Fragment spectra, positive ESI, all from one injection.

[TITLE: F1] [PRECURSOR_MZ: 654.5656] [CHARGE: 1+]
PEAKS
619.5263=14
601.5188=100 [C39H69O4+ (2 H2O + NH3 lost)]
339.2898=43 [C21H39O3+]
337.2735=33 [C21H37O3+]
149.1325=6 [C11H17+]
135.1168=8 [C10H15+]
123.1168=7 [C9H15+]
121.1012=11 [C9H13+]
109.1012=18 [C8H13+]
107.0858=6 [C8H11+]
97.1012=13 [C7H13+]
95.0855=27 [C7H11+]
83.0856=12 [C6H11+]
81.0701=24 [C6H9+]
$$$$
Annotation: C39H76NO6+; most likely C39H72O6 as [M+NH4]+. No structure assigned. (p = 0.97). Elutes at 480 s.

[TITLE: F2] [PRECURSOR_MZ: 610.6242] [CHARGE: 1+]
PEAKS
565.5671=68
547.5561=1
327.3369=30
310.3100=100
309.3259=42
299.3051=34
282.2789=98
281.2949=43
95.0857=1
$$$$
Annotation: Mass differences fit C2H7N to 565.5671. Candidate ion formulas, none certain: C38H80N3O2+ (score 0.82, explains 100%). Top candidate: [M+H]+ of C38H79N3O2. If C38H80N3O2+: fragment formulas: 565.5671 C36H73N2O2+, 327.3369 C20H43N2O+, 310.3100 C20H40NO+, 309.3259 C20H41N2+, 299.3051 C18H39N2O+, 282.2789 C18H36NO+, 281.2949 C18H37N2+. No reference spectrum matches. Elutes at 482 s.

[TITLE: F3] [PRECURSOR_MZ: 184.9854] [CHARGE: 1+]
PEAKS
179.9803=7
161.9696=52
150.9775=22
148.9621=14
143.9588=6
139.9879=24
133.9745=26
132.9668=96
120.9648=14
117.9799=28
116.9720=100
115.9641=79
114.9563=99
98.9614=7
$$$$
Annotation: Reads as inorganic or metal-containing ion. (p = 0.80). Elutes at 484 s.

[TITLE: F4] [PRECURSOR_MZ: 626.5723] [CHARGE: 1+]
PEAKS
591.4971=11
313.2741=18 [C19H37O3+]
299.2574=100 [C18H35O3+]
281.2453=8
263.2363=20 [C18H31O+]
245.2283=6
183.1388=7 [C11H19O2+]
123.1169=8 [C9H15+]
109.1011=9 [C8H13+]
105.0701=6 [C8H9+]
97.1010=7 [C7H13+]
95.0857=19 [C7H11+]
83.0856=9 [C6H11+]
81.0701=22 [C6H9+]
$$$$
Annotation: Tentative composition C38H76NO5+. Elutes at 486 s.

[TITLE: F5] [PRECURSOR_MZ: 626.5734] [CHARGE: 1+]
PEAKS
591.4977=100
353.2687=28
313.2731=89 [C19H37O3+]
299.2577=94 [C18H35O3+]
279.2321=40 [C18H31O2+]
263.2368=11 [C18H31O+]
183.1378=19 [C11H19O2+]
135.1169=21 [C10H15+]
109.1016=38 [C8H13+]
107.0857=19 [C8H11+]
97.1013=11 [C7H13+]
95.0854=43 [C7H11+]
83.0858=20 [C6H11+]
81.0700=41 [C6H9+]
$$$$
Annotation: Tentative composition C38H76NO5+. This scan alone may not settle the call. (p = 0.66). Elutes at 487 s.

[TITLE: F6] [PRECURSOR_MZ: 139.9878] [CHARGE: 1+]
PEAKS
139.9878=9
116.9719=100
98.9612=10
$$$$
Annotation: Reads as inorganic or metal-containing ion. This scan alone may not settle the call. (p = 0.78). Elutes at 488 s.

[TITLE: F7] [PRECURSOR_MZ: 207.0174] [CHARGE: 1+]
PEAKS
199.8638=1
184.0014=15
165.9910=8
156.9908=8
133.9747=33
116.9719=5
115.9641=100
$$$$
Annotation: Reads as inorganic or metal-containing ion. This scan alone may not settle the call. (p = 0.78). Elutes at 489 s.

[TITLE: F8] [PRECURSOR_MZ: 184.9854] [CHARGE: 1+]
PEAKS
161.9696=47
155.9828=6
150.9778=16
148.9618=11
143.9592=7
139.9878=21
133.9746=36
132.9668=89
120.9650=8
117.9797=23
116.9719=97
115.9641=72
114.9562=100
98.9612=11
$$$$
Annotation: Reads as inorganic or metal-containing ion. (p = 0.80). Elutes at 489 s.

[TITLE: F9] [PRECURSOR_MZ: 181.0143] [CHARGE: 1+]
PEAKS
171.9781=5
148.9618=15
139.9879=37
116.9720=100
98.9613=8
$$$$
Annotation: Reads as inorganic or metal-containing ion. (p = 0.80). Elutes at 490 s.

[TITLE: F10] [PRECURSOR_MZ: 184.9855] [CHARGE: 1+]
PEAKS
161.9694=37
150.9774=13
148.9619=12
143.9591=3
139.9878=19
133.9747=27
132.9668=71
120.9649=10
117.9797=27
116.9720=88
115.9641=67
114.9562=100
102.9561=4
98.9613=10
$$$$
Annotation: Reads as inorganic or metal-containing ion. (p = 0.80). Elutes at 495 s.

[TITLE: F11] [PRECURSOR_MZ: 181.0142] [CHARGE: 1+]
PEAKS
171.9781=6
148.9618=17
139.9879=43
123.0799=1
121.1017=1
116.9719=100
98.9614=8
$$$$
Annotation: Reads as inorganic or metal-containing ion. (p = 0.80). Elutes at 497 s.

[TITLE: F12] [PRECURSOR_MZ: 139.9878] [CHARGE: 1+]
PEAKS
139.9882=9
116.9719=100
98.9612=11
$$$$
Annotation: Reads as inorganic or metal-containing ion. This scan alone may not settle the call. (p = 0.78). Elutes at 498 s.

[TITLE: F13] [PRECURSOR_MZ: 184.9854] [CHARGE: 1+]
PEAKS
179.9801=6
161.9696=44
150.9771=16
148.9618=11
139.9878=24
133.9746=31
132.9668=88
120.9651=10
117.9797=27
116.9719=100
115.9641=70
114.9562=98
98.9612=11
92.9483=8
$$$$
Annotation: Reads as inorganic or metal-containing ion. (p = 0.80). Elutes at 500 s.

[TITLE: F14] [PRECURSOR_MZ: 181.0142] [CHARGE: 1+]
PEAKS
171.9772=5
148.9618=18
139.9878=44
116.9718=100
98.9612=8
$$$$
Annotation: Reads as inorganic or metal-containing ion. (p = 0.80). Elutes at 502 s.

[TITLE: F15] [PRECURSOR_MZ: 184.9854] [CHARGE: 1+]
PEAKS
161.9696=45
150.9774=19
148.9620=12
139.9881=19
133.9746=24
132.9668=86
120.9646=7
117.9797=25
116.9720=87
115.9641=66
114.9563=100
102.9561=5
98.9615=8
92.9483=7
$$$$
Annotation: Reads as inorganic or metal-containing ion. (p = 0.80). Elutes at 511 s.

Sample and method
Sample origin: Homo sapiens
MS platform: Q Exactive
Sample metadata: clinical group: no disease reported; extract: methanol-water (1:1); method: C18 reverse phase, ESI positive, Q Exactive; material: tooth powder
Data set: phase2 1000 teeth
Accession: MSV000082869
